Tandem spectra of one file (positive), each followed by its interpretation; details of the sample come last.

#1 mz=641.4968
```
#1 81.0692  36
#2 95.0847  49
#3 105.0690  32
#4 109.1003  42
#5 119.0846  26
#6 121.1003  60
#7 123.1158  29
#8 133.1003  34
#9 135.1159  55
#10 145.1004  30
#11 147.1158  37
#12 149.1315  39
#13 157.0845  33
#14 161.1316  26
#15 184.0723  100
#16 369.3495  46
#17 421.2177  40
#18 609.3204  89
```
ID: Low-mass fragments fit 161.1316 C12H17+, 157.0845 C8H13O3+, 149.1315 C11H17+, 147.1158 C11H15+, 145.1004 C11H13+, 135.1159 C10H15+, 133.1003 C10H13+, 123.1158 C9H15+, 121.1003 C9H13+, 119.0846 C9H11+, 109.1003 C8H13+, 105.0690 C8H9+, 95.0847 C7H11+, 81.0692 C6H9+. Retention time: 9.0 min.

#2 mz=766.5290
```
#1 71.0849  20 (C5H11+)
#2 85.1005  15 (C6H13+)
#3 87.0433  24 (C4H7O2+)
#4 89.0590  100 (C4H9O2+)
#5 107.0695  7 (C4H11O3+)
#6 121.0638  14 (C8H9O+)
#7 131.0696  12 (C6H11O3+)
#8 133.0851  91 (C6H13O3+)
#9 135.0793  7 (C9H11O+)
#10 147.0797  14 (C10H11O+)
#11 149.0953  14 (C10H13O+)
#12 163.1109  7 (C11H15O+)
#13 165.0902  13 (C10H13O2+)
#14 177.1114  19 (C8H17O4+)
#15 247.2043  57 (C17H27O+)
#16 248.2083  6
#17 291.2303  68 (C19H31O2+)
#18 292.2344  8
```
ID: [M+NH4]+ of C39H72O13; a weak lead is CCCCCCCCCc1ccc(OCCOCCOCCOCCOCCOCCOCCOCCOCCOCCOCCOCCO)cc1 or something close to it. Estimated probability 0.52. Retention time: 9.8 min.
Structure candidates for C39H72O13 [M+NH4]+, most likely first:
  CCCCCCCCCc1ccc(OCCOCCOCCOCCOCCOCCOCCOCCOCCOCCOCCOCCO)cc1 0.33
  CCCCCCC(C)(C)c1ccc(OCCOCCOCCOCCOCCOCCOCCOCCOCCOCCOCCOCCO)cc1 0.04
  something else 0.63

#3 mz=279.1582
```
#1 57.0693  4 (C4H9+)
#2 149.0224  100 (C8H5O3+ loss of C8H18O)
#3 167.0328  3
```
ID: [M+H]+ of C16H22O4; a weak lead is Dibutyl phthalate, CCCCOC(=O)c1ccccc1C(=O)OCCCC or something close to it. Estimated probability 0.50. Retention time: 9.7 min.
Structure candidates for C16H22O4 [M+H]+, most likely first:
  Dibutyl phthalate, CCCCOC(=O)c1ccccc1C(=O)OCCCC 0.50
  Diisobutyl phthalate, CC(C)COC(=O)c1ccccc1C(=O)OCC(C)C 0.17
  something else 0.33

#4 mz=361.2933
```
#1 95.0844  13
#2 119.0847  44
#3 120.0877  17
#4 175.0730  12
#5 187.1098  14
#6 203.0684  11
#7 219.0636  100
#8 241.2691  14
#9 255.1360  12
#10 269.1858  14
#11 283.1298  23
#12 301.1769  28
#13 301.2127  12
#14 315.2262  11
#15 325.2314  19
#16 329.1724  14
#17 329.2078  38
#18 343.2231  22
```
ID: Ion formula probably C20H41O5+. This ion alone may not settle the call. Retention time: 9.4 min.

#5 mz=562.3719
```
#1 86.0957  3
#2 104.1062  100 (C5H14NO+)
#3 105.1093  5
#4 132.1010  34 (C6H14NO2+)
#5 178.1064  9 (C7H16NO4+)
#6 562.3703  60 (C32H52NO7+ (precursor))
```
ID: [M+H]+ of C32H51NO7; a weak lead is LDGCC 22:6, CCC=CCC=CCC=CCC=CCC=CCC=CCCC(=O)OCC(O)COC(OCC[N+](C)(C)C)C(=O)[O-] or something close to it. Estimated probability 0.66. Retention time: 8.9 min.
Structure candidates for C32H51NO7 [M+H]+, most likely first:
  LDGCC 22:6, CCC=CCC=CCC=CCC=CCC=CCC=CCCC(=O)OCC(O)COC(OCC[N+](C)(C)C)C(=O)[O-] 0.66
  CCC=CCC=CCC=CCC=CCC=CCC=CCCC(=O)OC(CO)COC(OCC[N+](C)(C)C)C(=O)[O-] (in silico) 0.03
  something else 0.31

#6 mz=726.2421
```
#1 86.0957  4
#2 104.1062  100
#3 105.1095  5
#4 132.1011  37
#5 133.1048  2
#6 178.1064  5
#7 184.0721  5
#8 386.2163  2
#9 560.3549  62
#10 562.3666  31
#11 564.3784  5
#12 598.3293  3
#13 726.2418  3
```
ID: Low-mass fragments fit 132.1011 C6H14NO2+, 104.1062 C5H14NO+. Commonly read as 104.1062 (choline), though other structures fit. Retention time: 9.1 min.

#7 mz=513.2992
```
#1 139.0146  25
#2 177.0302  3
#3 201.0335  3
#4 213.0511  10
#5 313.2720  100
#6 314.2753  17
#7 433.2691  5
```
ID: Tentative formulas, best first: C24H50O7PS+ 0.45; C29H46NaO4S+ 0.09. Retention time: 9.3 min.

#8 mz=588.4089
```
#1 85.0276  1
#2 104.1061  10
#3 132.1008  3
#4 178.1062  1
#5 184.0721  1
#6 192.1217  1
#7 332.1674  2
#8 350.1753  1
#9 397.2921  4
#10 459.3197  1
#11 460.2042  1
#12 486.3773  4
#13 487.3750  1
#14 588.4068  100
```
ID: Tentative formulas, best first: C31H58NO9+ 0.79. If C31H58NO9+: assigned ions: 486.3773 C27H52NO6+, 397.2921 C23H41O5+, 332.1674 C15H26NO7+, 192.1217 C8H18NO4+, 178.1062 C7H16NO4+, 132.1008 C6H14NO2+, 104.1061 C5H14NO+, 85.0276 C4H5O2+. Retention time: 9.6 min.

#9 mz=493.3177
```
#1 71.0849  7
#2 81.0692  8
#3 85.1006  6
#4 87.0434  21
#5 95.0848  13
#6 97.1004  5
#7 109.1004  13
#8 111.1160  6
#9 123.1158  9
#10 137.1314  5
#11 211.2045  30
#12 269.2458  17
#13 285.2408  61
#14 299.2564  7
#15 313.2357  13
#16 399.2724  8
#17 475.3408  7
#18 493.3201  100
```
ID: Tentative formulas, best first: C25H49O7S+ 0.77. Top candidate: [M+H]+ of C25H48O7S. If C25H49O7S+: fragments: 399.2724 C22H39O6+, 313.2357 C18H33O4+, 299.2564 C18H35O3+, 285.2408 C17H33O3+, 269.2458 C17H33O2+, 211.2045 C14H27O+, 137.1314 C10H17+, 123.1158 C9H15+, 111.1160 C8H15+, 109.1004 C8H13+, 97.1004 C7H13+, 95.0848 C7H11+, 87.0434 C4H7O2+, 85.1006 C6H13+, 81.0692 C6H9+, 71.0849 C5H11+. Retention time: 8.9 min.

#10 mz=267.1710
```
#1 98.9834  100 (H4O4P+ loss of C12H24)
#2 116.9938  7
#3 140.0098  4
#4 155.0458  13 (C4H12O4P+ loss of C8H16)
#5 211.1086  2
#6 267.1737  14
```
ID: [M+H]+ of C12H27O4P, probably Tributyl phosphate, CCCCOP(=O)(OCCCC)OCCCC. Likely class: Organic phosphoric acids and derivatives. Estimated probability 0.81. Retention time: 9.3 min.
Structure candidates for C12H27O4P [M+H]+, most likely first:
  Tributyl phosphate, CCCCOP(=O)(OCCCC)OCCCC 0.81
  Triisobutyl phosphate, CC(C)COP(=O)(OCC(C)C)OCC(C)C 0.04
  something else 0.15

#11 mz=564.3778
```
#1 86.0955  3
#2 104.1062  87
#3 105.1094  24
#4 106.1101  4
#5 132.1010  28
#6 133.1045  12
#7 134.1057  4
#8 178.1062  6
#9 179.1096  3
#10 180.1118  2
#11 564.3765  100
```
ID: Low-mass fragments fit 132.1010 C6H14NO2+, 104.1062 C5H14NO+. Commonly read as 104.1062 (choline), though other structures fit. Tentative formulas, best first: C34H50N3O4+ 0.18. Retention time: 8.8 min.

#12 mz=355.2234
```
#1 57.0700  13 (C4H9+)
#2 71.0853  15 (C5H11+)
#3 85.1008  13 (C6H13+)
#4 89.0588  27 (C4H9O2+)
#5 95.0846  19 (C7H11+)
#6 98.9833  38 (H4O4P+)
#7 109.1007  12 (C8H13+)
#8 124.9994  12 (C2H6O4P+)
#9 145.1000  16 (C11H13+)
#10 149.1321  13 (C11H17+)
#11 187.0358  39 (C4H12O6P+ loss of C12H24)
#12 199.0715  33 (C6H16O5P+ loss of C10H20O)
#13 295.1684  17
#14 309.2554  100
#15 324.3242  13
#16 337.2149  17
#17 337.2519  23
#18 355.2257  54 (C16H36O6P+ (precursor))
```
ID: Ion formula probably C16H36O6P+. Estimated probability 0.71. Retention time: 9.5 min.
Structure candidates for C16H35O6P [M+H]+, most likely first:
  2-(2-dodecoxyethoxy)ethyl dihydrogen phosphate, CCCCCCCCCCCCOCCOCCOP(=O)(O)O 0.09
  CCCCCCCCCCCCOP(=O)(O)OCCOCCO (in silico) 0.07
  something else 0.84

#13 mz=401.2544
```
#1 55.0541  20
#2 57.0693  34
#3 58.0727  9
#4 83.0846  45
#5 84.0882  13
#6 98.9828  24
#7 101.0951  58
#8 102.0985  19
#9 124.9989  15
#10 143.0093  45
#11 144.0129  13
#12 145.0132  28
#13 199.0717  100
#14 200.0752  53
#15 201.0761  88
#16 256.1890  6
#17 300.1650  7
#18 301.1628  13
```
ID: Low-mass fragments fit 101.0951 C6H13O+, 83.0846 C6H11+, 57.0693 C4H9+, 55.0541 C4H7+. Retention time: 9.6 min.

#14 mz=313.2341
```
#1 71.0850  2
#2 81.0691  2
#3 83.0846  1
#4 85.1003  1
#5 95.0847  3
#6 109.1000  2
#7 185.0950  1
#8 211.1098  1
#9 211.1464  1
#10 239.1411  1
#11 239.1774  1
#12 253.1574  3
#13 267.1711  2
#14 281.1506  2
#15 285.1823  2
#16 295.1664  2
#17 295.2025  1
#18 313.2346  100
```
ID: Ion formula probably C16H34NaO4+. This ion alone may not settle the call. Retention time: 9.5 min.

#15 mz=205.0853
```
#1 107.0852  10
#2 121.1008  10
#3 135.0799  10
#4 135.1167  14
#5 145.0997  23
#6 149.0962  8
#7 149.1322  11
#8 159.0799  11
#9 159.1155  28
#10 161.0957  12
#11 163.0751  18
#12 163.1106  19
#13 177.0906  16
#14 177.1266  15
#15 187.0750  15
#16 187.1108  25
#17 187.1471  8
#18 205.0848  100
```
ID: The ion is C12H13O3+. May be an in-source fragment. Retention time: 9.7 min.

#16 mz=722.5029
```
#1 71.0850  20 (C5H11+)
#2 85.1005  19 (C6H13+)
#3 87.0434  20 (C4H7O2+)
#4 89.0590  92 (C4H9O2+)
#5 107.0693  8 (C4H11O3+)
#6 121.0640  16 (C8H9O+)
#7 130.0856  5
#8 131.0697  8 (C6H11O3+)
#9 133.0851  100 (C6H13O3+)
#10 147.0796  16 (C10H11O+)
#11 149.0953  8 (C10H13O+)
#12 163.1115  5 (C11H15O+)
#13 165.0902  19 (C10H13O2+)
#14 177.1114  20 (C8H17O4+)
#15 209.1163  7 (C12H17O3+)
#16 247.2045  66 (C17H27O+)
#17 273.2210  8
#18 291.2303  80 (C19H31O2+)
```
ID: [M+NH4]+ of C37H68O12; a weak lead is CCCCCCCCCc1ccc(OCCOCCOCCOCCOCCOCCOCCOCCOCCOCCOCCO)cc1 or something close to it. Likely class: Phenol ethers. Estimated probability 0.52. Retention time: 9.8 min.
Structure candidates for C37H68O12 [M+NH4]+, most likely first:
  CCCCCCCCCc1ccc(OCCOCCOCCOCCOCCOCCOCCOCCOCCOCCOCCO)cc1 0.37
  CCCCCCC(C)(C)c1ccc(OCCOCCOCCOCCOCCOCCOCCOCCOCCOCCOCCO)cc1 0.11
  CCC(C)CCC(CC)c1ccc(OCCOCCOCCOCCOCCOCCOCCOCCOCCOCCOCCO)cc1 0.06
  something else 0.46

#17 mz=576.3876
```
#1 79.0536  6 (C6H7+)
#2 91.0536  8 (C7H7+)
#3 93.0692  10 (C7H9+)
#4 95.0848  7 (C7H11+)
#5 104.1063  52 (C5H14NO+)
#6 105.0691  8 (C8H9+)
#7 107.0847  5 (C8H11+)
#8 117.0693  6 (C9H9+)
#9 119.0848  7 (C9H11+)
#10 131.0847  8 (C10H11+)
#11 133.1005  6 (C10H13+)
#12 145.1003  8 (C11H13+)
#13 192.1221  100 (C8H18NO4+)
#14 193.1255  9
#15 248.1479  28 (C11H22NO5+)
#16 385.2717  38 (C25H37O3+ loss of C8H17NO4)
#17 386.2749  9
#18 413.2665  14 (C26H37O4+ loss of C7H17NO3)
```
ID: Ion formula probably C33H54NO7+. Estimated probability 0.82. Retention time: 9.0 min.

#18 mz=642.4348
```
#1 86.0958  4
#2 104.1061  100 (C5H14NO+)
#3 105.1093  4
#4 132.1010  33 (C6H14NO2+)
#5 178.1063  9 (C7H16NO4+)
#6 469.2745  2
#7 642.4312  36 (C38H60NO7+ (precursor))
```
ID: Ion formula probably C38H60NO7+. Estimated probability 0.70. Retention time: 9.5 min.
Structure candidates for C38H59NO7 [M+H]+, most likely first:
  CCC=CCC=CCC=CCC=CCC=CCC=CCC=CCC=CCCC(=O)OCC(O)COC(OCC[N+](C)(C)C)C(=O)[O-] (in silico) 0.14
  something else 0.86

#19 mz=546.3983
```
#1 71.0850  13 (C5H11+)
#2 85.1004  11 (C6H13+)
#3 89.0590  79
#4 104.1062  20
#5 121.0640  45 (C8H9O+)
#6 124.9990  10
#7 133.0851  100
#8 135.0797  13 (C9H11O+)
#9 147.0795  17 (C10H11O+)
#10 149.0953  18 (C10H13O+)
#11 163.1110  15 (C11H15O+)
#12 165.0900  54 (C10H13O2+)
#13 169.0249  7
#14 177.1112  24
#15 209.1161  24 (C12H17O3+)
#16 247.2042  22 (C17H27O+)
#17 291.2302  60 (C19H31O2+)
#18 403.2301  8 (C20H35O8+ loss of C9H21N)
```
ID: [M+NH4]+ of C29H52O8; a weak lead is CCCCCCCCCc1ccc(OCCOCCOCCOCCOCCOCCOCCO)cc1 or something close to it. Likely class: Benzene and substituted derivatives. Estimated probability 0.52. Retention time: 10.0 min.
Structure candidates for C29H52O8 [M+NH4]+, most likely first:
  CCCCCCCCCc1ccc(OCCOCCOCCOCCOCCOCCOCCO)cc1 0.22
  CCCCCCC(C)(C)c1ccc(OCCOCCOCCOCCOCCOCCOCCO)cc1 0.18
  something else 0.60

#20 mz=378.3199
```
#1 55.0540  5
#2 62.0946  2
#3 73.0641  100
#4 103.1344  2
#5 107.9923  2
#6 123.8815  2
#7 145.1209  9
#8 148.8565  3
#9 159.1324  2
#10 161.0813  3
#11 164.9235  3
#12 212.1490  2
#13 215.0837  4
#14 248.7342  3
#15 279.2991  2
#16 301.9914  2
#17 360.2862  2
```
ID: Tentative formulas, best first: C20H44NO5+ 0.68. Top candidate: [M+NH4]+ of C20H40O5. If C20H44NO5+: fragment formulas: 145.1209 C8H17O2+, 73.0641 C4H9O+, 55.0540 C4H7+. Retention time: 9.4 min.

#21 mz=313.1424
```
#1 57.0694  13 (C4H9+)
#2 71.0851  26 (C5H11+)
#3 81.0693  11 (C6H9+)
#4 83.0849  17 (C6H11+)
#5 85.1006  25 (C6H13+)
#6 91.0536  100 (C7H7+)
#7 95.0849  27 (C7H11+)
#8 97.1005  11 (C7H13+)
#9 109.1005  20 (C8H13+)
#10 123.1161  11 (C9H15+ loss of C10H6O4)
#11 137.1320  5
#12 149.0227  64 (C8H5O3+ loss of C11H16O)
#13 218.1291  13 (C14H18O2+•)
#14 229.0857  9
#15 239.2362  12
#16 257.2462  24
#17 285.1465  9 (C18H21O3+ loss of CO)
#18 313.1441  27 (C19H21O4+ (precursor))
```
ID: C19H21O4+; most likely C19H20O4 as [M+H]+. No structure assigned. Estimated probability 0.74. Retention time: 9.6 min.

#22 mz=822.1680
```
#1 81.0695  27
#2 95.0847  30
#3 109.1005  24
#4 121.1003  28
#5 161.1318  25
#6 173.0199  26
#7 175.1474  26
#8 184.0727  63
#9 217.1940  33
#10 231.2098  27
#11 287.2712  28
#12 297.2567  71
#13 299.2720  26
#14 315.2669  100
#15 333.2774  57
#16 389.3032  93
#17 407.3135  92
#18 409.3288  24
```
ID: Low-mass fragments fit 161.1318 C12H17+, 121.1003 C9H13+, 109.1005 C8H13+, 95.0847 C7H11+, 81.0695 C6H9+. Retention time: 9.0 min.

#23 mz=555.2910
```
#1 71.0856  3
#2 81.0696  3
#3 83.0854  4
#4 85.1011  4
#5 95.0848  8 (C7H11+)
#6 97.1009  4
#7 98.9833  11 (H4O4P+)
#8 109.1004  7 (C8H13+)
#9 123.1167  4
#10 125.0963  3
#11 137.1326  3
#12 155.0095  100 (C3H8O5P+)
#13 177.0909  2
#14 184.0741  3
#15 239.2358  7 (C16H31O+)
#16 243.0261  2
#17 313.2718  51 (C19H37O3+)
#18 317.0627  4
```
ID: Probably LPI 16:0, C25H49O12P, as [M+H-H2O]+. Estimated probability 0.82. Retention time: 9.6 min.

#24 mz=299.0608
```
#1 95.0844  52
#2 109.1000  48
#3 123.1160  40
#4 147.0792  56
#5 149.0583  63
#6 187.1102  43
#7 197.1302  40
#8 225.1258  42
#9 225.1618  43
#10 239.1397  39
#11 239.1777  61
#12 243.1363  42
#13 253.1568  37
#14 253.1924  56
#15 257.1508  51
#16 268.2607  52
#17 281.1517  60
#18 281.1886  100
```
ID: Low-mass fragments fit 147.0792 C10H11O+. Retention time: 9.7 min.

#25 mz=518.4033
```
#1 86.0959  2
#2 104.1062  59 (C5H14NO+)
#3 132.1010  18 (C6H14NO2+)
#4 518.4001  100 (C28H56NO7+ (precursor))
```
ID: [M+H]+ of C28H55NO7; a weak lead is LDGCC 18:0, CCCCCCCCCCCCCCCCCC(=O)OCC(O)COC(OCC[N+](C)(C)C)C(=O)[O-] or something close to it. Estimated probability 0.60. Retention time: 9.6 min.
Structure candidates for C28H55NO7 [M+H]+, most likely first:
  LDGCC 18:0, CCCCCCCCCCCCCCCCCC(=O)OCC(O)COC(OCC[N+](C)(C)C)C(=O)[O-] 0.60
  something else 0.40

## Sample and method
Source given for the study: environmental samples
Mass spectrometer: LTQ Orbitrap Elite
Study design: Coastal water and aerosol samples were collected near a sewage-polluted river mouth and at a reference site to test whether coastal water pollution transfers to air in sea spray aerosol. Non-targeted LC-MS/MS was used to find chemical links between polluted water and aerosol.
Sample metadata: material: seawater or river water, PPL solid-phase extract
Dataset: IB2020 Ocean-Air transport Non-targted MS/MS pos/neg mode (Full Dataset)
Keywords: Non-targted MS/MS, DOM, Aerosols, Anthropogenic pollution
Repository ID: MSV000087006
